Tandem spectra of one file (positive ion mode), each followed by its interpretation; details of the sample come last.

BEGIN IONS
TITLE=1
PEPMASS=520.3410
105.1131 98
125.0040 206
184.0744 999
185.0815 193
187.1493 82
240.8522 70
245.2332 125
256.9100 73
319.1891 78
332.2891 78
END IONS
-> Tentatively the lipid LPC 18:2 (C26H50NO7P, [M+H]+). Estimated probability 0.51. RT = 5.9 min.
Fragment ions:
- m/z 185.0815 C9H13O4+
- m/z 187.1493 C14H19+

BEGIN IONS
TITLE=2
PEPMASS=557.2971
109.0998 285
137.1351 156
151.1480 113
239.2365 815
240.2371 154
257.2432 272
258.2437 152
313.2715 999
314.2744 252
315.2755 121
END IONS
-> Tentatively the lipid SQMG 16:0 (C25H48O11S, [M+H]+). Estimated probability 0.62. RT = 6.3 min.
Fragment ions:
- m/z 109.0998 C8H13+
- m/z 151.1480 C11H19+
- m/z 239.2365 C16H31O+
- m/z 313.2715 C19H37O3+

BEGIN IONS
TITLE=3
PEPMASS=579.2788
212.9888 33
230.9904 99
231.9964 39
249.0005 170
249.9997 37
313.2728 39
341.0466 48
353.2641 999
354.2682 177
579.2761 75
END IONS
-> Likely the lipid SQMG 16:0 (C25H48O11S, [M+Na]+). Estimated probability 0.72. RT = 6.4 min.
Fragment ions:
- m/z 341.0466 C9H18NaO10S+
- m/z 579.2761 C25H48NaO11S+ (precursor)

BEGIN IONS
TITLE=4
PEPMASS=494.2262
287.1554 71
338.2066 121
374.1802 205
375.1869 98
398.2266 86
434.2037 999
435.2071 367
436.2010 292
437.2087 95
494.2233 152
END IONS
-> Best ion formula, uncertain: C24H38ClNNaO6+. This scan alone may not settle the call. Estimated probability 0.76. RT = 6.4 min.
Fragment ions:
- m/z 375.1869 C17H33ClNaO5+
- m/z 434.2037 C22H34ClNNaO4+ (loss of C2H4O2)
- m/z 494.2233 C24H38ClNNaO6+ (precursor)

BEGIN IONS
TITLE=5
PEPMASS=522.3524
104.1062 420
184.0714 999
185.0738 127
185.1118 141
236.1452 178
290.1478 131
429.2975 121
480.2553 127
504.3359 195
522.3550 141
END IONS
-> Best ion formula, uncertain: C26H53NO7P+. Estimated probability 0.82. RT = 6.4 min.
Fragment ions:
- m/z 104.1062 C5H14NO+
- m/z 184.0714 C5H15NO4P+
- m/z 236.1452 C17H18N+
- m/z 290.1478 C13H25NO4P+
- m/z 429.2975 C20H46O7P+ (loss of C6H7N)
- m/z 522.3550 C26H53NO7P+ (precursor)

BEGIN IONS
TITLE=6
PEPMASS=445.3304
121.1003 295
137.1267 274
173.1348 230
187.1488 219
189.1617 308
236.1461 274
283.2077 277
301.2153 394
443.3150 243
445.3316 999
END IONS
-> Best ion formula, uncertain: C28H45O4+. RT = 6.5 min

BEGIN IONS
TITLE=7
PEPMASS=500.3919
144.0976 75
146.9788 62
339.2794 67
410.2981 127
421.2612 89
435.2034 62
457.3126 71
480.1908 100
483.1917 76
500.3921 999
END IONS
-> Best ion formula, uncertain: C28H54NO6+. This scan alone may not settle the call. RT = 6.5 min

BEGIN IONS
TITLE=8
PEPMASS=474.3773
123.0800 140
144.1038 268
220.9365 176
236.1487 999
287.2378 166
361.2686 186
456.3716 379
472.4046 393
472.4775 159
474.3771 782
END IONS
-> Best ion formula, uncertain: C26H52NO6+. RT = 6.6 min

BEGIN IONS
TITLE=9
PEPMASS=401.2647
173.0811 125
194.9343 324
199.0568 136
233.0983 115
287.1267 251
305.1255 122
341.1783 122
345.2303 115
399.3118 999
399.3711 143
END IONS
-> Best ion formula, uncertain: C23H38NaO4+. Another ion of the same compound would help confirm this. Much of the strong signal is not assigned to this ion. RT = 7.3 min

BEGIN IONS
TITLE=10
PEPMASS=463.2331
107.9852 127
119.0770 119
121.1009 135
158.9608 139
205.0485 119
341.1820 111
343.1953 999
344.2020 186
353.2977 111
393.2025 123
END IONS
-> Best ion formula, uncertain: C25H35O8+. Much of the strong signal is not assigned to this ion. RT = 7.4 min

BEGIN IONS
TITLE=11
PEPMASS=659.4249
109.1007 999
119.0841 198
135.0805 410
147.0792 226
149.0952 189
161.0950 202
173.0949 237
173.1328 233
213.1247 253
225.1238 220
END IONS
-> [M+H]+ of C42H58O6, probably Fucoxanthin, CC(=O)OC1CC(C)(C)C(=C=CC(C)=CC=CC(C)=CC=CC=C(C)C=CC=C(C)C(=O)CC23OC2(C)CC(O)CC3(C)C)C(C)(O)C1. Estimated probability 0.83. RT = 7.9 min.
Fragment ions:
- m/z 109.1007 C8H13+
- m/z 119.0841 C9H11+
- m/z 135.0805 C9H11O+
- m/z 147.0792 C10H11O+
- m/z 149.0952 C10H13O+
- m/z 161.0950 C11H13O+
- m/z 173.0949 C12H13O+
- m/z 173.1328 C13H17+
- m/z 213.1247 C15H17O+
Candidates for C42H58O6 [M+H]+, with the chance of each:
- 0.83 Fucoxanthin, CC(=O)OC1CC(C)(C)C(=C=CC(C)=CC=CC(C)=CC=CC=C(C)C=CC=C(C)C(=O)CC23OC2(C)CC(O)CC3(C)C)C(C)(O)C1
- 0.17 other

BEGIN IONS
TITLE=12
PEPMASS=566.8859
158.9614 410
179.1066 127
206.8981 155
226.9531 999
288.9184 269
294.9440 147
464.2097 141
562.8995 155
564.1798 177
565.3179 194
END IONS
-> Likely salt cluster ion: C8O8F12Na5+. This scan alone may not settle the call. Estimated probability 0.81. RT = 8.5 min

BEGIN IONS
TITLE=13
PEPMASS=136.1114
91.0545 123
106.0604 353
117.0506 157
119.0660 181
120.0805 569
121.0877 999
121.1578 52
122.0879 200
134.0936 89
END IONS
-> Best ion formula, uncertain: C9H14N+. This scan alone may not settle the call. Estimated probability 0.78. RT = 8.7 min.
Fragment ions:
- m/z 91.0545 C7H7+ (loss of C2H7N)
- m/z 120.0805 C8H10N+ (loss of CH4)

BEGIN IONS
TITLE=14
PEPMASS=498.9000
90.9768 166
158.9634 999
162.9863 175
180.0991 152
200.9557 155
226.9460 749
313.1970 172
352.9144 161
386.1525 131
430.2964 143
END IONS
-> Likely inorganic or metal-containing ion. This scan alone may not settle the call. Estimated probability 0.72. RT = 8.8 min

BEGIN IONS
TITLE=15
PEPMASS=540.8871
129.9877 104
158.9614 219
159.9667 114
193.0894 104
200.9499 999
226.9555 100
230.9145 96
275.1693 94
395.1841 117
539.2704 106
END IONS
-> Likely inorganic or metal-containing ion. This scan alone may not settle the call. Estimated probability 0.66. RT = 8.8 min

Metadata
Study organism: Scleractinia
Acquired on: maXis
Preparation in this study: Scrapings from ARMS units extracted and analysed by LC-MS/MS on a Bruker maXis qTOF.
Run details: setting: coral reef with pH gradient, Papua New Guinea; material: ARMS unit scrapings; method: maXis qTOF LC-MS
Study: Papua New Guinea pH gradient ARMS
Repository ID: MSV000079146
